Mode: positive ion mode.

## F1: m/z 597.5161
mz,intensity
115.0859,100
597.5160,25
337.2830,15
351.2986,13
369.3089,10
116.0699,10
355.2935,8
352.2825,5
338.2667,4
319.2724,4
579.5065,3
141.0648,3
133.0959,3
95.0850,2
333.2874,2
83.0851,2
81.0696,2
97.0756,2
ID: Likely formula C35H68N2O5 ([M+H]+, ion C35H69N2O5+). tR 10.8 min.
Structure candidates for C35H68N2O5 [M+H]+, most likely first: CCCCCCCCCCCCC(CC(=O)NC(CCCN)C(=O)O)OC(=O)CCCCCCCCCCCC(C)C (in silico) (0.10); CC(C)CCCCCCCCCCCC(=O)OC(CCCCCCCCCC(C)C)CC(=O)NC(CCCN)C(=O)O (in silico) (0.05); CCCCCCCCCCCCCCC(=O)OC(CCCCCCC)CCCCCCC(=O)NC(CCCN)C(=O)O (0.03); 5-amino-2-(9-undecanoyloxynonadecanoylamino)pentanoic acid, CCCCCCCCCCC(=O)OC(CCCCCCCCCC)CCCCCCCC(=O)NC(CCCN)C(=O)O (0.03); none of these (0.79)
Annotated peaks: 597.5160 C35H69N2O5+ (precursor); 369.3089 C21H41N2O3+; 355.2935 C20H39N2O3+; 352.2825 C21H38NO3+; 351.2986 C21H39N2O2+; 338.2667 C20H36NO3+; 337.2830 C20H37N2O2+; 116.0699 C5H10NO2+; 115.0859 C5H11N2O+

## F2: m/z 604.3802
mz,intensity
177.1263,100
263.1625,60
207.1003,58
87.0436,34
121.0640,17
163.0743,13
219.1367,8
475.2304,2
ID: Likely Cc1cc(CCC(=O)OCCOCCOCCOC(=O)CCc2cc(C)c(O)c(C(C)(C)C)c2)cc(C(C)(C)C)c1O (C34H50O8, [M+NH4]+). tR 10.9 min.
Structure candidates for C34H50O8 [M+NH4]+, most likely first: Cc1cc(CCC(=O)OCCOCCOCCOC(=O)CCc2cc(C)c(O)c(C(C)(C)C)c2)cc(C(C)(C)C)c1O (0.85); none of these (0.15)
Annotated peaks: 263.1625 C16H23O3+ (piece *CCOC(=O)CCc1cc(C)c(O)c(C(C)(C)C)c1); 219.1367 C14H19O2+ (piece *C(=O)CCc1cc(C)c(O)c(C(C)(C)C)c1); 207.1003 C12H15O3+; 177.1263 C12H17O+ (piece *Cc1cc(C)c(O)c(C(C)(C)C)c1); 163.0743 C10H11O2+; 121.0640 C8H9O+; 87.0436 C4H7O2+

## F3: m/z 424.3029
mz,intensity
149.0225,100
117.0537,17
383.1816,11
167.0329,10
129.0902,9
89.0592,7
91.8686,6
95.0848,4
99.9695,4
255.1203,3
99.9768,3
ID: Likely formula C24H38O5 ([M+NH4]+, ion C24H42NO5+). tR 11.0 min.
Annotated peaks: 167.0329 C8H7O4+; 149.0225 C8H5O3+; 129.0902 C7H13O2+; 117.0537 C5H9O3+; 95.0848 C7H11+

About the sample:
Source given for the study: environmental samples
MS platform: Q Exactive
Preparation in this study: Seawater DOM extracted by PPL solid-phase extraction; aerosol samples collected on filters; LC-MS/MS on Q Exactive; 10 uL injection for DOM.
This injection: extract: PPL solid-phase extraction; bloom: 3; material: seawater dissolved organic matter; setting: BEAST 2018 mesocosm experiment
Data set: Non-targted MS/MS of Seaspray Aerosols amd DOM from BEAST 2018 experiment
